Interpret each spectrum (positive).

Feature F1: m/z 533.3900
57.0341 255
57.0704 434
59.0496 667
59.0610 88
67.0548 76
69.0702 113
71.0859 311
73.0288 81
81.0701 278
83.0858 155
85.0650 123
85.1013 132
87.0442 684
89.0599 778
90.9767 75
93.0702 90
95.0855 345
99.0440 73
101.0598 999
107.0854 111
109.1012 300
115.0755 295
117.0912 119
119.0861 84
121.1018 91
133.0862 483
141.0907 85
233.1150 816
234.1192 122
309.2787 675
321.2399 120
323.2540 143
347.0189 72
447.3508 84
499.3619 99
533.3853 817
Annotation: Low-mass fragments fit 89.0599 C4H9O2+, 87.0442 C4H7O2+, 59.0496 C3H7O+. Formula: undetermined. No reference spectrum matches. Eluted at 5.2 min.

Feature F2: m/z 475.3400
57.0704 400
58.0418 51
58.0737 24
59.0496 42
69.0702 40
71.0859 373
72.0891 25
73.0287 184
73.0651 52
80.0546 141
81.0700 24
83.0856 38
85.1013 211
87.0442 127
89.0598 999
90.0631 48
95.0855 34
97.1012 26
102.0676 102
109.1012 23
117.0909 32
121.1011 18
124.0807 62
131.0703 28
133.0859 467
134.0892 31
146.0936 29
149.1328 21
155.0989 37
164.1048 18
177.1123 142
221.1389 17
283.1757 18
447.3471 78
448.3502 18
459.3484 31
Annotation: Tentative composition C27H48NaO5+. This spectrum alone may not be enough to confirm it. Eluted at 4.5 min.

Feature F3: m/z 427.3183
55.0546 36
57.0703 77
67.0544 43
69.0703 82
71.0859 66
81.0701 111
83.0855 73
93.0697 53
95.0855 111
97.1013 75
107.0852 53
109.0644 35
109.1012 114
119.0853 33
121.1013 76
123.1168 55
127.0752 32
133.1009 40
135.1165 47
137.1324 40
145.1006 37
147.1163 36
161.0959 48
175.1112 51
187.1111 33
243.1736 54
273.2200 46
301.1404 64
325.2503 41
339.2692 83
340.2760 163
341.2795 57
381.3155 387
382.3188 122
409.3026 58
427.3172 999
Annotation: Low-mass fragments fit 109.1012 C8H13+, 95.0855 C7H11+, 81.0701 C6H9+. Formula: undetermined. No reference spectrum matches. Eluted at 5.1 min.

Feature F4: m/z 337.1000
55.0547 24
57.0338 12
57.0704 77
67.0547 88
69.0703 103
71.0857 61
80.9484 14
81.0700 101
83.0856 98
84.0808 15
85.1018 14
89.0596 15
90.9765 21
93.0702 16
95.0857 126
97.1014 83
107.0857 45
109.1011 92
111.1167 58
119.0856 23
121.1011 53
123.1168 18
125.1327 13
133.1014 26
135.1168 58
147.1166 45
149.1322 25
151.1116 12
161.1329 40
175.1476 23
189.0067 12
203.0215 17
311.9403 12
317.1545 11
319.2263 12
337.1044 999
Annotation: Low-mass fragments fit 95.0857 C7H11+, 81.0700 C6H9+, 69.0703 C5H9+. Formula: undetermined. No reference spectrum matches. Eluted at 5.1 min.

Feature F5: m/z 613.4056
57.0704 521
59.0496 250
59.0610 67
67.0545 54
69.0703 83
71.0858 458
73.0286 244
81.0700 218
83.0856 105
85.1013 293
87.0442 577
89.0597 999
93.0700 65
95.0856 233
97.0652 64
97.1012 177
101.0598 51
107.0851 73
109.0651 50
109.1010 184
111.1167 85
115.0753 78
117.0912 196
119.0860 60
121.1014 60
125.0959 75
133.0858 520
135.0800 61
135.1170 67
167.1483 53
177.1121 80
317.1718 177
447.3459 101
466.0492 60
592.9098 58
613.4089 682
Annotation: Likely formula C35H58O7 ([M+Na]+, ion C35H58NaO7+). Another ion of the same compound would help confirm this. Eluted at 5.2 min.

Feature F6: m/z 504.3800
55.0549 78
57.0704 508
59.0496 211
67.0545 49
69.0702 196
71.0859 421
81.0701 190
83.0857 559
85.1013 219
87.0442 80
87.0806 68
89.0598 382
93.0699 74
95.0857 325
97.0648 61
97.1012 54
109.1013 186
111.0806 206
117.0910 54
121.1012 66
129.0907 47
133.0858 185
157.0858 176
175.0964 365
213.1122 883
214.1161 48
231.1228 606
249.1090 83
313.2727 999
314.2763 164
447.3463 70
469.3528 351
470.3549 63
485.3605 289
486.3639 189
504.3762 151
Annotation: Low-mass fragments fit 83.0857 C6H11+, 71.0859 C5H11+, 57.0704 C4H9+. Formula: undetermined. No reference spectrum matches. Eluted at 5.2 min.

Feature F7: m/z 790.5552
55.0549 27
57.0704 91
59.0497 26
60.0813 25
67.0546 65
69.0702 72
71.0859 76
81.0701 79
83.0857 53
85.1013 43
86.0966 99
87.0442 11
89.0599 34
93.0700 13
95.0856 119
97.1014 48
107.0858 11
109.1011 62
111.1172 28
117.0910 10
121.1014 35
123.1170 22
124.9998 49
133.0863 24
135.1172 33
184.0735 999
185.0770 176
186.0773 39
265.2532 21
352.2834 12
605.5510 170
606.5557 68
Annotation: Fragment formulas: 605.5510 C39H73O4+, 184.0735 C5H15NO4P+, 95.0856 C7H11+, 86.0966 C5H12N+. Likely formula C42H80NO10P ([M+H]+, ion C42H81NO10P+). Eluted at 5.2 min.

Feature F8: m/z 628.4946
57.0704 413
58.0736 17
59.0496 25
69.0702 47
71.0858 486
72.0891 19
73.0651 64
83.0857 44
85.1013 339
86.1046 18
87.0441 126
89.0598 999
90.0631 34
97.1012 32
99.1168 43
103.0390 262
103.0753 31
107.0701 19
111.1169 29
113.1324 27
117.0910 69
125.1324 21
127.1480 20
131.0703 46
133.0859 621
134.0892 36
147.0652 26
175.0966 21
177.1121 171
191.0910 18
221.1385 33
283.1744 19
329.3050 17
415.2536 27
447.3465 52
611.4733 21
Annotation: Low-mass fragments fit 89.0598 C4H9O2+, 71.0858 C5H11+, 57.0704 C4H9+. Formula: undetermined. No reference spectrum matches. Eluted at 4.7 min.

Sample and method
Organism or sample type: Homo sapiens
MS platform: Q Exactive
Study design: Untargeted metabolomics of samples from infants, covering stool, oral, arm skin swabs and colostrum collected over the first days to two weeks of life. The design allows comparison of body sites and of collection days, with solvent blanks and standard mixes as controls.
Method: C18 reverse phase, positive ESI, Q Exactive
Material: feces
Extract: ethanol-water (9:1)
Time: day 2
Keywords: SEED, untargeted metabolomics, fecal
